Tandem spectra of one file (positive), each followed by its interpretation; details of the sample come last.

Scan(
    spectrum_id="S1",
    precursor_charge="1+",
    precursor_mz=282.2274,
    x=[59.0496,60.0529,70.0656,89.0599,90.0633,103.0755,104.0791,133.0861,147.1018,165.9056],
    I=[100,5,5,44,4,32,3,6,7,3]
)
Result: Ion C13H32NO5+, likely [M+NH4]+ of C13H28O5; structure open. (p = 0.82). Retention 165 s.

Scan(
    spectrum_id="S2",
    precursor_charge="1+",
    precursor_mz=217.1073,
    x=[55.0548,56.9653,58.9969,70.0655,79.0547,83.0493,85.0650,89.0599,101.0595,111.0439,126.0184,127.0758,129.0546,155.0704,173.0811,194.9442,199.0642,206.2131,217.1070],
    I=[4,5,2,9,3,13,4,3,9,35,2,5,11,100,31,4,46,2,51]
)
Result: [M+H]+ of C10H16O5; best candidate, uncertain: Lactone G (AA-DEG), O=C1CCCCC(=O)OCCOCCO1. (p = 0.60). Retention 165 s.
Ranked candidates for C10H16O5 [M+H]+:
- Lactone G (AA-DEG), O=C1CCCCC(=O)OCCOCCO1 (0.60)
- other (0.40)

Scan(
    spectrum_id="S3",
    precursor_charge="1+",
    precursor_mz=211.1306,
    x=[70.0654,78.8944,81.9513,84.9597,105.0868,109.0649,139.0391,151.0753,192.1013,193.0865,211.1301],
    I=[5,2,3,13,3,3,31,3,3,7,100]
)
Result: No annotation. Retention 166 s.

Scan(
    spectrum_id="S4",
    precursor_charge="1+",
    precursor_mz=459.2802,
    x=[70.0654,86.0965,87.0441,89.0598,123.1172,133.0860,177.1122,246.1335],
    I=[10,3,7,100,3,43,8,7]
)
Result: Low-mass fragments fit 133.0860 C6H13O3+, 89.0598 C4H9O2+, 87.0441 C4H7O2+, 70.0654 C4H8N+. Commonly read as 133.0860 (polyethylene glycol unit), 89.0598 (polyethylene glycol unit), though other structures fit. Retention 166 s.

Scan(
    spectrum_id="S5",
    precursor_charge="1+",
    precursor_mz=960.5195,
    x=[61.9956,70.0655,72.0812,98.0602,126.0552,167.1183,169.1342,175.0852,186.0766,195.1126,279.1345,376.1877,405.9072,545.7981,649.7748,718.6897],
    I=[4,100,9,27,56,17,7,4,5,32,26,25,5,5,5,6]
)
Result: Best ion formula, uncertain: C49H70N9O11+. (p = 0.58). Retention 169 s.

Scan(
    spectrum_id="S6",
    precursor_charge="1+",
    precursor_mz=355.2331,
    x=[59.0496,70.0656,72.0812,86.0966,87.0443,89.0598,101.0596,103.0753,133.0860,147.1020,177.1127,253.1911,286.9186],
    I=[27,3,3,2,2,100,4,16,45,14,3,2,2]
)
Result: Tentatively COCCOCCOCCOCCOCCOCCOCCCO or a related isomer (C16H34O8, [M+H]+). Class: Organooxygen compounds. (p = 0.51). Retention 170 s.
Ranked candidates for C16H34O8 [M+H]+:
- COCCOCCOCCOCCOCCOCCOCCOC (0.23)
- COCCOCCOCCOCCOCCOCCOCCCO (0.05)
- other (0.72)

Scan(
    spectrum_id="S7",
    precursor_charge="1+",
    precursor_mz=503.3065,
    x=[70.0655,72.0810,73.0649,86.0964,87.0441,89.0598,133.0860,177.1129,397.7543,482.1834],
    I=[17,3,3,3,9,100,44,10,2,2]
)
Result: Low-mass fragments fit 133.0860 C6H13O3+, 89.0598 C4H9O2+, 87.0441 C4H7O2+, 70.0655 C4H8N+. Commonly read as 133.0860 (polyethylene glycol unit), 89.0598 (polyethylene glycol unit), 70.0655 (proline immonium), though other structures fit. Retention 173 s.

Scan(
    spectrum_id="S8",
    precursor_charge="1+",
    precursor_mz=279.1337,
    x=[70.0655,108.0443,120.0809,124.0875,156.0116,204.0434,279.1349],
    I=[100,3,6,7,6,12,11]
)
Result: Likely prolyltyrosine, O=C(O)C(Cc1ccc(O)cc1)NC(=O)C1CCCN1 or a close isomer (C14H18N2O4, [M+H]+). (p = 0.72). Retention 173 s.
Ranked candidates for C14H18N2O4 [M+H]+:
- prolyltyrosine, O=C(O)C(Cc1ccc(O)cc1)NC(=O)C1CCCN1 (0.72)
- other (0.28)

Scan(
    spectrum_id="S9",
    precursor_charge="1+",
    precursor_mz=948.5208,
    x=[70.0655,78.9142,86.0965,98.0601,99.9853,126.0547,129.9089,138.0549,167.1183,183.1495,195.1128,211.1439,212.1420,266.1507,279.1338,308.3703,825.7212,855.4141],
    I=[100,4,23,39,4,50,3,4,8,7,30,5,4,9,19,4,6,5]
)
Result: Low-mass fragments fit 167.1183 C9H15N2O+, 126.0547 C6H8NO2+, 98.0601 C5H8NO+, 86.0965 C5H12N+, 70.0655 C4H8N+. Commonly read as 86.0965 (leucine or isoleucine immonium), 70.0655 (proline immonium), though other structures fit. Retention 173 s.

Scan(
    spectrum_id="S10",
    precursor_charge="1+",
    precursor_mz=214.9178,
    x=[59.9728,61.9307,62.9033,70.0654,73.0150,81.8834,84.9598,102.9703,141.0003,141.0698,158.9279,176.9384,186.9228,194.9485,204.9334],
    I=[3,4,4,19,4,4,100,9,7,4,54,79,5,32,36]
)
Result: Reads as inorganic or metal-containing ion. (p = 0.80). Retention 174 s.

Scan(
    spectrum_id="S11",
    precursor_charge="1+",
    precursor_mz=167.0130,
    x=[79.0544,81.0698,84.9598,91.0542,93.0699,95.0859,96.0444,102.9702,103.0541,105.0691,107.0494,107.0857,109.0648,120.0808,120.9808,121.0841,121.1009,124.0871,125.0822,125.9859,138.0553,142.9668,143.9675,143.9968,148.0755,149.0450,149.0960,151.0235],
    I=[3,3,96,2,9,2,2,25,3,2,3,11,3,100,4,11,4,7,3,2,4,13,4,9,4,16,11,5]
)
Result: Likely calcium adduct ion: CaC5H7N2O2+. This scan alone may not settle the call. (p = 0.84). Retention 175 s.

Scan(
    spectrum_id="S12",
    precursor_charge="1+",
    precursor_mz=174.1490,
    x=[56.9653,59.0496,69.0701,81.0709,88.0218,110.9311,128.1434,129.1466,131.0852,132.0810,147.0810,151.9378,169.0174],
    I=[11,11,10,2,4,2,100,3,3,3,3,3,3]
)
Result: Losses from the precursor: CH2O2 to 128.1434. Ion C9H20NO2+, likely [M+H]+ of C9H19NO2; structure open. Class: Carboxylic acids and derivatives. This scan alone may not settle the call. (p = 0.84). Retention 176 s.

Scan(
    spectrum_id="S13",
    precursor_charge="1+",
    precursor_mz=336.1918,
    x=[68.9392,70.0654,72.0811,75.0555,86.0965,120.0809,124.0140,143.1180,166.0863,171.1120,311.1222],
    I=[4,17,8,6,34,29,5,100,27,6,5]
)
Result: Tentatively Gly-Leu-Phe, CC(C)CC(NC(=O)CN)C(=O)NC(Cc1ccccc1)C(=O)O or a related isomer (C17H25N3O4, [M+H]+). (p = 0.52). Retention 177 s.
Ranked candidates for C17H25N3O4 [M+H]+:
- Gly-Ile-Phe, CCC(C)C(NC(=O)CN)C(=O)NC(Cc1ccccc1)C(=O)O (0.22)
- Gly-Leu-Phe, CC(C)CC(NC(=O)CN)C(=O)NC(Cc1ccccc1)C(=O)O (0.19)
- other (0.59)

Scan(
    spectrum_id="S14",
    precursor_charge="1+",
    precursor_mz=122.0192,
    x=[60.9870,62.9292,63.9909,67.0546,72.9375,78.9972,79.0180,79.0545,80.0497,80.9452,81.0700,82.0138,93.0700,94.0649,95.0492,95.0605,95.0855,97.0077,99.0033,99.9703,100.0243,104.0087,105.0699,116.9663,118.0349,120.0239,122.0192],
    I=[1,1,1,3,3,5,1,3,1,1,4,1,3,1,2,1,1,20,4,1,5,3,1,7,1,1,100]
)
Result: Losses from the precursor: H2O to 104.0087. Retention 178 s.

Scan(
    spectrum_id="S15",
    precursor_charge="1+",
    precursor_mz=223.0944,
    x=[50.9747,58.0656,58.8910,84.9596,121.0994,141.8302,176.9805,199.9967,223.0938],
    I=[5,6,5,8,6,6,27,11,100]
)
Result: Best ion formula, uncertain: C10H16NaO4+. Retention 181 s.

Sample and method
Sample origin: Homo sapiens
Instrument: Q Exactive
Preparation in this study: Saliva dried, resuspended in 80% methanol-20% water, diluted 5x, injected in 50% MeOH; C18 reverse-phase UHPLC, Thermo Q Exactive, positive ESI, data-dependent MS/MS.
Time: waking
Material: saliva
Extract: 80% methanol
Study: SEED - Saliva Dataset
Accession: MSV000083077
